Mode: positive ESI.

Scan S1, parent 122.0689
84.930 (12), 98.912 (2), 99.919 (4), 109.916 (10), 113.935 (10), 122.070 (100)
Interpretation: Likely inorganic or metal-containing ion. A better scan would help confirm this. Retention time: 306 s.

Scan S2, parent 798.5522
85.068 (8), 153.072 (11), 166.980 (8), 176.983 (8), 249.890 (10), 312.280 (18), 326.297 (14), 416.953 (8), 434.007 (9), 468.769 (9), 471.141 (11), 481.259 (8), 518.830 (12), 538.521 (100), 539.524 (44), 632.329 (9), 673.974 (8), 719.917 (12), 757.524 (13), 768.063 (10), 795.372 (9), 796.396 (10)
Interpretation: Ion formula probably C40H81NO12P+. Likely class: Sphingolipids. Retention time: 344 s.
Fragment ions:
m/z 757.524 C38H78O12P+ loss of C2H3N
m/z 538.521 C34H68NO3+
m/z 312.280 C23H36+•

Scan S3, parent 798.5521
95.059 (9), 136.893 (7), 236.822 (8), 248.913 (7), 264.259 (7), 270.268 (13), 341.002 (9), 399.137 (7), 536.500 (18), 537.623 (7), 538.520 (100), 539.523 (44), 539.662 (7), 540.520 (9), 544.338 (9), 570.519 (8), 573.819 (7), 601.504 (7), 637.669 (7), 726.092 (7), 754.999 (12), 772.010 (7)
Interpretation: A weak lead: PI-Cer 34:0;O3, C40H80NO12P, [M+H]+. Retention time: 355 s.
Fragment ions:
m/z 601.504 C35H69O7+ loss of C5H12NO5P
m/z 538.520 C34H68NO3+

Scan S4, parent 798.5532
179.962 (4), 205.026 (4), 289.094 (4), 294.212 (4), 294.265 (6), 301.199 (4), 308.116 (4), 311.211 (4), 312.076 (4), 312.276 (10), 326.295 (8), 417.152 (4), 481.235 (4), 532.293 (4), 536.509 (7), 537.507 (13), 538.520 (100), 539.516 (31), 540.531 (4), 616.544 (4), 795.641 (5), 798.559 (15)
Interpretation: Probably PI-Cer 34:0;O3, C40H80NO12P, as [M+H]+. Retention time: 376 s.
Fragment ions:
m/z 798.559 precursor
m/z 616.544 C36H75NO4P+ loss of C4H6O8
m/z 539.516 C38H67O+
m/z 538.520 C34H68NO3+

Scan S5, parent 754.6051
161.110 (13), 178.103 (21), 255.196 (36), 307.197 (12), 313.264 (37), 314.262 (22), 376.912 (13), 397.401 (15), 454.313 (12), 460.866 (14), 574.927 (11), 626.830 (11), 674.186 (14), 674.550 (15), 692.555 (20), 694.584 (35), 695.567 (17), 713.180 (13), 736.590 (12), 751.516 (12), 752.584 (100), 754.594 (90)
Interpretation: Neutral losses: H2O to 736.590. No formula scored well. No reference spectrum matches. Retention time: 395 s.

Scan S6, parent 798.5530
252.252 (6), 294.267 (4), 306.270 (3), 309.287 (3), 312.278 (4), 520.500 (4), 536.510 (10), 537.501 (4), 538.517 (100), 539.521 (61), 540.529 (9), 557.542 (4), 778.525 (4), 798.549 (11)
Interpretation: Probably PI-Cer 34:0;O3, C40H80NO12P, as [M+H]+. Retention time: 402 s.
Fragment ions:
m/z 539.521 C38H67O+
m/z 538.517 C34H68NO3+

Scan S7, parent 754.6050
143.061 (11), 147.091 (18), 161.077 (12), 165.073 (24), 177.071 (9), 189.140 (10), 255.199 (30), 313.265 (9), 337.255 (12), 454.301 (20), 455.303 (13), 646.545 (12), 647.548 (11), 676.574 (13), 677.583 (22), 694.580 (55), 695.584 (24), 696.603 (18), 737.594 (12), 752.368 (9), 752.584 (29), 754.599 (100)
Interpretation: Neutral losses: C2H4O2 to 694.580. Low-mass fragments fit 147.091 C9H11N2+. No formula scored well. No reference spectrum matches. Retention time: 406 s.

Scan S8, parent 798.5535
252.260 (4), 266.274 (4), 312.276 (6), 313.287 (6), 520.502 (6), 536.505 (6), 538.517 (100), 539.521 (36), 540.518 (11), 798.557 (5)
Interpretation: A weak lead: PI-Cer 34:0;O3, C40H80NO12P, [M+H]+. Retention time: 410 s.
Fragment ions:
m/z 798.557 precursor
m/z 538.517 C34H68NO3+
m/z 536.505 C34H66NO3+

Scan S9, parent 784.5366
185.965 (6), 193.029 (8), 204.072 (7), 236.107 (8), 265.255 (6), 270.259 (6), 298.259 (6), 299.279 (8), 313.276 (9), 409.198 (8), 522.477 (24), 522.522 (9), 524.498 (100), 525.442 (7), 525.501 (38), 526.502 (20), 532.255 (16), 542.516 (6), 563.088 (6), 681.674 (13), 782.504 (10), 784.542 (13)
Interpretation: Ion formula probably C39H79NO12P+. Retention time: 410 s.

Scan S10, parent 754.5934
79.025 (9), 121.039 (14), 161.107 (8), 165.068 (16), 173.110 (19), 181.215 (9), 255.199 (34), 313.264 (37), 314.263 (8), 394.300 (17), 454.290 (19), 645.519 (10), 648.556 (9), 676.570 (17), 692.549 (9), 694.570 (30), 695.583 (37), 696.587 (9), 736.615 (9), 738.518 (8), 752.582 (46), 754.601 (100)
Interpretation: Neutral losses: C2H4O2 to 694.570. Low-mass fragments fit 161.107 C10H13N2+. No formula scored well. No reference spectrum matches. Retention time: 411 s.

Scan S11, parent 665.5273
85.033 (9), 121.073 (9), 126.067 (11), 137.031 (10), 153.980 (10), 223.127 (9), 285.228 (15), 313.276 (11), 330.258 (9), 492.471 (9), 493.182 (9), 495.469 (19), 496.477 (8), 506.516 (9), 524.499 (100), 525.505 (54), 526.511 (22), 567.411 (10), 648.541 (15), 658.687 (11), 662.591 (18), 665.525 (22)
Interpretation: Ion formula probably C35H74N2O7P+. Retention time: 411 s.

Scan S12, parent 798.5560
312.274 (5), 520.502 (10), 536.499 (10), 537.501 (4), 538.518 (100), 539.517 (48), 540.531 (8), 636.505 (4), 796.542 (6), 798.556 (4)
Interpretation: Probably PI-Cer 34:0;O3, C40H80NO12P, as [M+H]+. Retention time: 414 s.
Fragment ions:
m/z 798.556 precursor
m/z 539.517 C38H67O+
m/z 538.518 C34H68NO3+

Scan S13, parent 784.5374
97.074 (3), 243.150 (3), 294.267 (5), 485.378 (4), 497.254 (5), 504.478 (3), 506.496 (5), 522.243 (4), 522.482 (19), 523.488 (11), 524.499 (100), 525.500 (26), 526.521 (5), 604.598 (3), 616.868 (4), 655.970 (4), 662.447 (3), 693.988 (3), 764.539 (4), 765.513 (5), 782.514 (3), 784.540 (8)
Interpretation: Ion formula probably C39H79NO12P+. Retention time: 414 s.

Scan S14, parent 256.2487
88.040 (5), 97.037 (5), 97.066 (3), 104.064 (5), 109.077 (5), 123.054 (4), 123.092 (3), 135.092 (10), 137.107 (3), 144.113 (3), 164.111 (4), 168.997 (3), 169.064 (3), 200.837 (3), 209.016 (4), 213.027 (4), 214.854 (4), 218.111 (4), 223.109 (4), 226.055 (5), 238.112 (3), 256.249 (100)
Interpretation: No formula scored well. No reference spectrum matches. Retention time: 416 s.

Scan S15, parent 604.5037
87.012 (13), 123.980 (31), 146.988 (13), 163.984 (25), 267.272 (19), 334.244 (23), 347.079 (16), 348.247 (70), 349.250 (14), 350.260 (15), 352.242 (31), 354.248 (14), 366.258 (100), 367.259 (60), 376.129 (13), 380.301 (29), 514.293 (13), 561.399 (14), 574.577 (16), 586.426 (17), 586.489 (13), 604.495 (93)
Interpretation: Neutral losses: H2O to 586.489. No formula scored well. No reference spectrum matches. Retention time: 418 s.

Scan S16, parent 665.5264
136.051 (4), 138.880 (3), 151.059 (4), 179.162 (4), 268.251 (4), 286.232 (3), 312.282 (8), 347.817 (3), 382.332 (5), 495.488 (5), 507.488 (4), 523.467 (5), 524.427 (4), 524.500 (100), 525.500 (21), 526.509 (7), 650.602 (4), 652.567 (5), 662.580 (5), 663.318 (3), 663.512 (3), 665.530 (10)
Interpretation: Ion formula probably C35H74N2O7P+. Retention time: 419 s.

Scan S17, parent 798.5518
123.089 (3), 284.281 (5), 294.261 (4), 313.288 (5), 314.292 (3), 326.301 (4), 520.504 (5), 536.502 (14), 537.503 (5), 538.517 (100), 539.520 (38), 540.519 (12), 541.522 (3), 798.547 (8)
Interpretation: Probably PI-Cer 34:0;O3, C40H80NO12P, as [M+H]+. Retention time: 422 s.
Fragment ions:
m/z 798.547 precursor
m/z 538.517 C34H68NO3+
m/z 536.502 C34H66NO3+
m/z 313.288 C23H37+

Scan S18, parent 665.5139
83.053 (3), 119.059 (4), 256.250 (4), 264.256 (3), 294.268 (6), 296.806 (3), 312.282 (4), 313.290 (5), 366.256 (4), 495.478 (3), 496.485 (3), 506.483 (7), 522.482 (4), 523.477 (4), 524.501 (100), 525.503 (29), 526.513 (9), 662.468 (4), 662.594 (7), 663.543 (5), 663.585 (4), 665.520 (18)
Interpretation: Formula candidates: C38H69N2O7+, score 0.19. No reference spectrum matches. Retention time: 423 s.

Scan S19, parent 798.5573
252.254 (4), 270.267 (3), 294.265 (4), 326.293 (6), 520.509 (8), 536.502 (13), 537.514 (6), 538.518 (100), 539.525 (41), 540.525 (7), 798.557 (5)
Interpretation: A weak lead: PI-Cer 34:0;O3, C40H80NO12P, [M+H]+. Retention time: 427 s.
Fragment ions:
m/z 798.557 precursor
m/z 538.518 C34H68NO3+
m/z 536.502 C34H66NO3+
m/z 520.509 C34H66NO2+

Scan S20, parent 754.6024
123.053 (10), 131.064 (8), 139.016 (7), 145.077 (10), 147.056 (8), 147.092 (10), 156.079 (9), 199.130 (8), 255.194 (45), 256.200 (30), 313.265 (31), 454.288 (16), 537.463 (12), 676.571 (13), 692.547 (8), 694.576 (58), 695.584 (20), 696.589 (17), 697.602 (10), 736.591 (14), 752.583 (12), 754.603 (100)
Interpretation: Neutral losses: H2O to 736.591, C2H4O2 to 694.576. No formula scored well. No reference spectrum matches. Retention time: 429 s.

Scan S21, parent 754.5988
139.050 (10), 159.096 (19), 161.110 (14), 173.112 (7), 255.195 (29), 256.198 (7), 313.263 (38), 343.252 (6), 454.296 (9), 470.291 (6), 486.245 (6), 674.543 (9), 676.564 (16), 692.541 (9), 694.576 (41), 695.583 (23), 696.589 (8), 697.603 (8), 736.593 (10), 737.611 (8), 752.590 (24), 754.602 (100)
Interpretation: Neutral losses: C2H4O2 to 694.576. Low-mass fragments fit 139.050 C6H7N2O2+. No formula scored well. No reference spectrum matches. Retention time: 429 s.

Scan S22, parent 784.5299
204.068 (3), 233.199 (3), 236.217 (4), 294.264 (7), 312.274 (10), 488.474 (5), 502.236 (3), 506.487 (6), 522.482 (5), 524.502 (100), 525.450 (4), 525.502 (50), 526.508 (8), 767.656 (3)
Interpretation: A weak lead: SHexCer 33:0;O3, C39H77NO12S, [M+H]+. Retention time: 429 s.
Fragment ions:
m/z 525.502 C37H65O+
m/z 524.502 C33H66NO3+

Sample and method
Mass spectrometer: maXis
Run type: blank
Title: 20200205 FecalKit LCMS Evaluation
